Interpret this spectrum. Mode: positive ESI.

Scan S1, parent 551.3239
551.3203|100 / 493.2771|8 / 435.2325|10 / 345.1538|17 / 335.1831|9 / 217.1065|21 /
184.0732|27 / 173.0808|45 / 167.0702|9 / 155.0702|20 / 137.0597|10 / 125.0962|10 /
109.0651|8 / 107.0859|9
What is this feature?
Small ions: 109.0651 C7H9O+, 107.0859 C8H11+. It comes off at 224 s.

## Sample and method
Study organism: Bike
Instrument: Q Exactive
Study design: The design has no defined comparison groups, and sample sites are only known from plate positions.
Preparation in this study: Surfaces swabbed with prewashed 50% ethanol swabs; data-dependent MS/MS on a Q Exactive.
Setting: bike and helmet surfaces
Material: swab of bike, helmet or lock surface
Extract: 50% ethanol swab
Project: Wide MS Course Human Habitat Group 1
